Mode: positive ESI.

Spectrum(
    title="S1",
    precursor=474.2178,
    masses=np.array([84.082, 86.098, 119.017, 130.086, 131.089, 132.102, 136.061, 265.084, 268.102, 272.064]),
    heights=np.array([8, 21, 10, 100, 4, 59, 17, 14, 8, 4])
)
Low-mass fragments fit 132.102 C6H14NO2+, 130.086 C6H12NO2+. Eluted at 0.4 min.

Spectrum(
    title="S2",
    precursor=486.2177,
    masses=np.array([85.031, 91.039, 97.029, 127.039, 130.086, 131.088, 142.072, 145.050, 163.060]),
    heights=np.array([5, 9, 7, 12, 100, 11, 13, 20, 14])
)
Low-mass fragments fit 130.086 C6H12NO2+, 127.039 C6H7O3+, 91.039 C3H7O3+. Eluted at 0.3 min.

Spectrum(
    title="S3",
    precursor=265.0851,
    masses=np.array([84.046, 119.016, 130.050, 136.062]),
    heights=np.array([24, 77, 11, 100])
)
Low-mass fragments fit 136.062 C5H6N5+, 130.050 C5H8NO3+. Commonly read as 136.062 (protonated adenine), though other structures fit. Eluted at 0.4 min.

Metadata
Source given for the study: food metagenome
Mass spectrometer: maXis
Study design: Untargeted LC-MS/MS foodomics survey of many different foods (plants, meats, fish, teas, nuts) extracted with ethanol. Each sample is a different food item, so the design is a catalogue of food types rather than an intervention.
Material: baby lima beans
Extract: ethanol
Setting: food
Food type: Lima_beans_dry_cooked_NS_as_to_fat_added_in_cooking
Method: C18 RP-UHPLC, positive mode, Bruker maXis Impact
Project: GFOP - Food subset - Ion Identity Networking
